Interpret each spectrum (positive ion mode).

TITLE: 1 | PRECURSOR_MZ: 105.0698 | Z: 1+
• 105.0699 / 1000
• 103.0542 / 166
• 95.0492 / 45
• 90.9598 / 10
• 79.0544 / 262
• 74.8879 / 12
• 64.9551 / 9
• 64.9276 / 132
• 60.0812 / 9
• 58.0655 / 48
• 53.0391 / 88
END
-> The ion is C8H9+. Retention time: 5.2 min.

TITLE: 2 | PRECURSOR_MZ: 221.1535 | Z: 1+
• 221.1535 / 578 "C14H21O2+ precursor"
• 203.1428 / 418 "C14H19O+"
• 185.1321 / 232 "C14H17+"
• 175.1484 / 133 "C13H19+"
• 165.0908 / 54 "C10H13O2+"
• 161.1325 / 1000 "C12H17+"
• 159.1169 / 160 "C12H15+"
• 156.9696 / 623
• 138.9590 / 206
• 127.0754 / 69 "C7H11O2+"
• 121.1010 / 53 "C9H13+"
• 119.0858 / 182 "C9H11+"
• 113.9636 / 65
• 107.0854 / 448 "C8H11+"
• 105.0700 / 169 "C8H9+"
• 95.0854 / 49 "C7H11+"
• 93.0699 / 145 "C7H9+"
• 81.0700 / 172 "C6H9+"
END
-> C14H21O2+; most likely C14H20O2 as [M+H]+. No structure assigned. (p = 0.90). Retention time: 5.2 min.
Ranked candidates for C14H20O2 [M+H]+: C=C1CCCC2(C)CC3OC(=O)CC3CC12, p=0.10 | other, p=0.90

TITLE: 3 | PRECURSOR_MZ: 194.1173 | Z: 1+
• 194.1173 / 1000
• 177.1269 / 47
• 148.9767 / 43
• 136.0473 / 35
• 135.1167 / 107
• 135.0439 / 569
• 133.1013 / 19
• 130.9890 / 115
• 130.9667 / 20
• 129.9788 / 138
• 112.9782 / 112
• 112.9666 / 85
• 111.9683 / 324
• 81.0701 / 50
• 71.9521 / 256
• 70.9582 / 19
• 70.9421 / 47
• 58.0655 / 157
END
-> C11H16NO2+; most likely C11H16NO2 as [M]+. No structure assigned. Retention time: 5.2 min.

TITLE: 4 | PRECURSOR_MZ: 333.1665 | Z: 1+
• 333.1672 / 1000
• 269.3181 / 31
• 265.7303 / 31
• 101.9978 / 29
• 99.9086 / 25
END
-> Best ion formula, uncertain: C17H26NaO5+. A better scan would help confirm this. Retention time: 5.2 min.

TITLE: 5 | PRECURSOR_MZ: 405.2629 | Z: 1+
• 405.2644 / 1000 "C24H37O5+ precursor"
• 351.2357 / 109
• 109.1013 / 82 "C8H13+"
• 107.0859 / 68 "C8H11+"
• 81.0699 / 93 "C6H9+"
• 72.9844 / 68
• 72.9802 / 65
END
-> Best ion formula, uncertain: C24H37O5+. (p = 0.65). Retention time: 5.2 min.
Ranked candidates for C24H36O5 [M+H]+: CC=CC=CC1OC2CC3OC4CCCCOC4(C)CC3(C)OC2C=CC1(C)O, p=0.11 | CC(CCC(=O)O)C1CCC2C3CC(=O)C4=CC(O)CCC4(C)C3CC(O)C12C, p=0.03 | Boletinin F, CC(=CCCC(C)=CCCC(C)=CCCC(C)=CCOC(=O)C=CC(=O)O)CO, p=0.03 | other, p=0.83

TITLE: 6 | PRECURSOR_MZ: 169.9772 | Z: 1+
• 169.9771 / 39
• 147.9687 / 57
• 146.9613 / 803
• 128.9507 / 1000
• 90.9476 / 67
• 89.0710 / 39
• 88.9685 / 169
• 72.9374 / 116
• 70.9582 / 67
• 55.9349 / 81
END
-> Likely inorganic or metal-containing ion. (p = 0.80). Retention time: 5.3 min.

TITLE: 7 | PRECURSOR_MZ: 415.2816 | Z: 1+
• 415.2806 / 1000 "C24H40NaO4+ precursor"
• 397.2654 / 25
• 341.1360 / 21
• 310.3282 / 23
• 294.8808 / 22
• 222.9633 / 18
• 119.0855 / 355 "C9H11+"
• 107.0853 / 22 "C8H11+"
• 99.0085 / 19 "C4H3O3+"
• 93.0697 / 17 "C7H9+"
• 69.0798 / 16
END
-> [M+Na]+ of C24H40O4; best candidate, uncertain: Deoxycholic acid, CC(CCC(=O)O)C1CCC2C3CCC4CC(O)CCC4(C)C3CC(O)C12C. (p = 0.56). Retention time: 5.3 min.
Ranked candidates for C24H40O4 [M+Na]+: Deoxycholic acid, CC(CCC(=O)O)C1CCC2C3CCC4CC(O)CCC4(C)C3CC(O)C12C, p=0.56 | other, p=0.44

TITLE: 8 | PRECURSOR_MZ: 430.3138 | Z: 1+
• 430.3134 / 438 "C27H44NOS+ precursor"
• 360.9410 / 70
• 282.2647 / 74
• 215.1797 / 76 "C16H23+"
• 180.0164 / 79
• 174.0948 / 83 "C8H16NOS+"
• 159.1166 / 78 "C12H15+"
• 135.1171 / 106 "C10H15+"
• 133.1010 / 69 "C10H13+"
• 121.9659 / 65
• 92.0528 / 256 "C3H10NS+"
• 81.9344 / 66
• 81.0700 / 108 "C6H9+"
• 75.0265 / 1000 "C3H7S+"
• 51.0712 / 50
END
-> C27H44NOS+; most likely C27H47NO3S as [M+H-2H2O]+. No structure assigned. A better scan would help confirm this. (p = 0.76). Retention time: 5.3 min.
Ranked candidates for C27H47NO3S [M+H-2H2O]+: CSCCNC(=O)CCC(C)C1CCC2C3C(O)CC4CC(O)CCC4(C)C3CCC12C, p=0.17 | CSCCNC(=O)CCC(C)C1CCC2C3CC(O)C4CC(O)CCC4(C)C3CCC12C (in silico), p=0.08 | CSCCNC(=O)CCC(C)C1CCC2C3CCC4CC(O)CCC4(C)C3CC(O)C12C, p=0.03 | other, p=0.72

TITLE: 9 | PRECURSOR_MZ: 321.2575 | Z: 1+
• 321.2575 / 1000 "C24H33+ precursor"
• 293.7090 / 34
• 279.2085 / 35
• 265.1957 / 34 "C20H25+"
• 237.1282 / 30
• 213.1638 / 40 "C16H21+"
• 173.1327 / 116 "C13H17+"
• 161.1332 / 32 "C12H17+"
• 159.1169 / 101 "C12H15+"
• 135.1171 / 29 "C10H15+"
• 121.1016 / 29 "C9H13+"
• 109.1014 / 26 "C8H13+"
• 107.0856 / 40 "C8H11+"
• 95.0860 / 39 "C7H11+"
• 90.8640 / 27
• 81.0700 / 40 "C6H9+"
• 69.0331 / 20
END
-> Best ion formula, uncertain: C24H33+. (p = 0.87). Retention time: 5.3 min.
Ranked candidates for C24H36O2 [M+H-2H2O]+: CC12CCC(O)CC1=CC(O)C1C2CCC2(C)C(C3=CCCC3)CCC12, p=0.19 | 5beta-Chola-7,9(11)-dien-24-oic Acid, CC(CCC(=O)O)C1CCC2C3=CCC4CCCCC4(C)C3=CCC21C, p=0.03 | other, p=0.78

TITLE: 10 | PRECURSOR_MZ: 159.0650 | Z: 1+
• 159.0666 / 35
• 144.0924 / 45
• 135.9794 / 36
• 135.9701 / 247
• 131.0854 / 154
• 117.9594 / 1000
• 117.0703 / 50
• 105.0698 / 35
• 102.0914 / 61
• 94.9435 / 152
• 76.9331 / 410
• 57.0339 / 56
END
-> Likely inorganic or metal-containing ion. (p = 0.80). Retention time: 5.4 min.

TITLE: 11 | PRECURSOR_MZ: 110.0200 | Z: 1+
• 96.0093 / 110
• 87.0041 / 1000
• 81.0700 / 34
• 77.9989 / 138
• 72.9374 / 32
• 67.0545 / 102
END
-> Likely magnesium adduct ion: MgC2H4N3O+. A better scan would help confirm this. (p = 0.90). Retention time: 5.4 min.

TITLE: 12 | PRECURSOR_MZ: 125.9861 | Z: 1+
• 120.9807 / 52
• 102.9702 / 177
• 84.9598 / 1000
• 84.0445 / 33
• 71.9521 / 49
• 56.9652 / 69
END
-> Likely calcium adduct ion: CaC3H4NO2+. (p = 0.65). Retention time: 5.5 min.

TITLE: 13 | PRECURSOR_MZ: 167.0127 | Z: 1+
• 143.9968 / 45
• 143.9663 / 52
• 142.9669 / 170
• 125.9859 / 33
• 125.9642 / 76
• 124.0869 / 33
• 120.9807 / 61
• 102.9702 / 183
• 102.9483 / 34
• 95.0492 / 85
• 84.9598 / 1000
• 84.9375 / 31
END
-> Likely inorganic or metal-containing ion. (p = 0.80). Retention time: 5.5 min.

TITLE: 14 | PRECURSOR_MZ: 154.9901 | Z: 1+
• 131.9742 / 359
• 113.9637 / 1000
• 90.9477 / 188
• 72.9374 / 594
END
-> Likely inorganic or metal-containing ion. (p = 0.80). Retention time: 5.5 min.

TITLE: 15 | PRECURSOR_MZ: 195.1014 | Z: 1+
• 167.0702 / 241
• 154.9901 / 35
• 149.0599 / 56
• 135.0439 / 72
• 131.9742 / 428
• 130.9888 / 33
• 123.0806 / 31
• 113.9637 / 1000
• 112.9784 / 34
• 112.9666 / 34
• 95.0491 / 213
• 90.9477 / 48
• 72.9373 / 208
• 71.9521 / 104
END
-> C11H15O3+; most likely C11H14O3 as [M+H]+. No structure assigned. Much of the strong signal is not assigned to this ion. Retention time: 5.5 min.

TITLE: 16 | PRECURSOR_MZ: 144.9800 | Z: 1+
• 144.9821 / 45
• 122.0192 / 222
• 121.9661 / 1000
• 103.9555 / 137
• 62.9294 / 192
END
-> Likely inorganic or metal-containing ion. (p = 0.80). Retention time: 5.5 min.

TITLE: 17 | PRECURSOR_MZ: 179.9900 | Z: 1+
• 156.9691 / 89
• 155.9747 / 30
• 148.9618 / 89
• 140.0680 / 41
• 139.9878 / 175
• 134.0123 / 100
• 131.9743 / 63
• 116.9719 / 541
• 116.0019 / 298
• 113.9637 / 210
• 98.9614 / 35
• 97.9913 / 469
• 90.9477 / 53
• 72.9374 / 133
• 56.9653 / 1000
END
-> Likely inorganic or metal-containing ion. (p = 0.80). Retention time: 5.5 min.

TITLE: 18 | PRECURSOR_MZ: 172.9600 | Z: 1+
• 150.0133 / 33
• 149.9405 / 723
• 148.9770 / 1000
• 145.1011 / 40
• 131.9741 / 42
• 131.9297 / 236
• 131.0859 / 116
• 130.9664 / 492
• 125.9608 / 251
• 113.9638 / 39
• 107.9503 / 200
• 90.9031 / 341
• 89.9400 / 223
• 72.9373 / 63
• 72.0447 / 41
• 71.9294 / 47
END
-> Likely inorganic or metal-containing ion. (p = 0.80). Retention time: 5.6 min.

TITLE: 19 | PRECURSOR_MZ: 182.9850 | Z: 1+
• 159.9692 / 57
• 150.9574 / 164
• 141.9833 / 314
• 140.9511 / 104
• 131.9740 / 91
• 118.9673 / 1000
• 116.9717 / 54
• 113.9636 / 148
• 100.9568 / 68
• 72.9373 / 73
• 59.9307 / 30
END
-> Likely inorganic or metal-containing ion. (p = 0.80). Retention time: 5.6 min.

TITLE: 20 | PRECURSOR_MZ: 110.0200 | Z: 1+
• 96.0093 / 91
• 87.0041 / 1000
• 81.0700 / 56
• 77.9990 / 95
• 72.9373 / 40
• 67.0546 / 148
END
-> Not annotated. Retention time: 5.8 min.

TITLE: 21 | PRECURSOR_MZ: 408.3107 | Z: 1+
• 408.3122 / 67 "C24H42NO4+ precursor"
• 374.2763 / 31
• 373.2739 / 349 "C24H37O3+"
• 356.2677 / 145
• 355.2633 / 1000 "C24H35O2+"
• 338.2548 / 33
• 337.2521 / 447 "C24H33O+"
• 319.2423 / 63 "C24H31+"
• 213.1636 / 102 "C16H21+"
• 185.1325 / 35
• 159.1169 / 83 "C12H15+"
• 145.1011 / 70 "C11H13+"
• 133.1013 / 34
• 121.1014 / 35
• 109.1012 / 56 "C8H13+"
• 81.0701 / 56 "C6H9+"
END
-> Tentatively 7alpha-hydroxy-3-oxo-5beta-cholan-24-oate, CC(CCC(=O)O)C1CCC2C3C(O)CC4CC(=O)CCC4(C)C3CCC12C or a related isomer (C24H38O4, [M+NH4]+). Likely class: Steroids and steroid derivatives. (p = 0.68). Retention time: 5.8 min.
Ranked candidates for C24H38O4 [M+NH4]+: Apocholic acid, CC(CCC(=O)O)C1CCC2=C3CCC4CC(O)CCC4(C)C3CC(O)C21C, p=0.30 | 7alpha-hydroxy-3-oxo-5beta-cholan-24-oate, CC(CCC(=O)O)C1CCC2C3C(O)CC4CC(=O)CCC4(C)C3CCC12C, p=0.12 | other, p=0.58

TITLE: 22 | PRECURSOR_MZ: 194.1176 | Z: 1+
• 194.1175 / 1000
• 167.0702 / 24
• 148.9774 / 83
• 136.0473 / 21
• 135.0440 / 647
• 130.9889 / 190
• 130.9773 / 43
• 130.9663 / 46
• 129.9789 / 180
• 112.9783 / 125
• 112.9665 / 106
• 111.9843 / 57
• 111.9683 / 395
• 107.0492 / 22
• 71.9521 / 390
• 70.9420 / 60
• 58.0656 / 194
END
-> C11H16NO2+; most likely C11H16NO2 as [M]+. No structure assigned. Retention time: 5.8 min.

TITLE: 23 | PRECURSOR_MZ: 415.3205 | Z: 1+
• 398.3143 / 111
• 397.3109 / 1000 "C27H41O2+"
• 289.2162 / 124 "C19H29O2+"
• 227.1797 / 78 "C17H23+"
• 213.1651 / 74
• 201.1635 / 94 "C15H21+"
• 199.1490 / 92 "C15H19+"
• 161.1327 / 146 "C12H17+"
• 159.1169 / 252 "C12H15+"
• 147.1170 / 211 "C11H15+"
• 145.1010 / 142 "C11H13+"
• 144.1825 / 62
• 133.1012 / 91 "C10H13+"
• 119.0855 / 771 "C9H11+"
• 109.1014 / 192 "C8H13+"
• 107.0857 / 284 "C8H11+"
• 101.9815 / 64
• 95.0856 / 90 "C7H11+"
END
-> [M+H-2H2O]+ of C27H46O5; probably trihydroxycholestanoic acid, CC(CCCC(C)C1CCC2C3C(O)CC4CC(O)CCC4(C)C3CC(O)C12C)C(=O)O or a near isomer. Likely class: Steroids and steroid derivatives. (p = 0.77). Retention time: 5.8 min.
Ranked candidates for C27H46O5 [M+H-2H2O]+: trihydroxycholestanoic acid, CC(CCCC(C)C1CCC2C3C(O)CC4CC(O)CCC4(C)C3CC(O)C12C)C(=O)O, p=0.17 | CC(CCCC(C)C1CC(O)C2C3C(O)CC4CC(O)CCC4(C)C3CCC12C)C(=O)O, p=0.06 | CCC1C(O)C2C(CC(O)C3(C)C(C(C)CC(C)C(=O)O)CCC23)C2(C)CCC(O)CC12, p=0.04 | other, p=0.73

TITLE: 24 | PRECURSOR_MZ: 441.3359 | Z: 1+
• 441.3364 / 332 "C29H45O3+ precursor"
• 300.2610 / 297
• 299.2578 / 123 "C18H35O3+"
• 233.1533 / 533 "C15H21O2+"
• 189.1633 / 196 "C14H21+"
• 187.1475 / 366 "C14H19+"
• 177.1640 / 230 "C13H21+"
• 161.1324 / 202 "C12H17+"
• 155.0102 / 1000
• 147.1167 / 220 "C11H15+"
• 145.1014 / 199 "C11H13+"
• 135.1167 / 117 "C10H15+"
• 121.1011 / 273 "C9H13+"
• 109.1011 / 245 "C8H13+"
• 107.0854 / 245 "C8H11+"
• 98.9841 / 353
• 95.0855 / 429 "C7H11+"
• 83.0857 / 198 "C6H11+"
END
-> Best ion formula, uncertain: C29H45O3+. (p = 0.69). Retention time: 5.9 min.

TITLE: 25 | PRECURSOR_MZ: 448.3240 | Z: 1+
• 431.3221 / 78
• 430.3129 / 508 "C27H44NOS+"
• 350.4348 / 66
• 339.2674 / 122 "C24H35O+"
• 248.1424 / 61
• 215.1806 / 70
• 149.1952 / 67
• 149.1330 / 62 "C11H17+"
• 135.1177 / 59 "C10H15+"
• 92.0529 / 376 "C3H10NS+"
• 75.0265 / 1000 "C3H7S+"
END
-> Best ion formula, uncertain: C27H46NO2S+. (p = 0.58). Retention time: 6.0 min.
Ranked candidates for C27H47NO3S [M+H-H2O]+: CSCCNC(=O)CCC(C)C1CCC2C3C(O)CC4CC(O)CCC4(C)C3CCC12C, p=0.41 | CSCCNC(=O)CCC(C)C1CCC2C3CCC4CC(O)CCC4(C)C3CC(O)C12C, p=0.05 | other, p=0.54

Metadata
Sample origin: Rattus
MS platform: Q Exactive
Study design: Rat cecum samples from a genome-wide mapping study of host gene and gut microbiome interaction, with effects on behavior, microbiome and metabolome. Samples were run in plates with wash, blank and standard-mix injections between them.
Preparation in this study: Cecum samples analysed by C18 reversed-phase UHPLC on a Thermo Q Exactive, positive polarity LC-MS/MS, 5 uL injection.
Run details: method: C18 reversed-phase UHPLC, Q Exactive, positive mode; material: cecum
Dataset: SEED - Rat Cecum
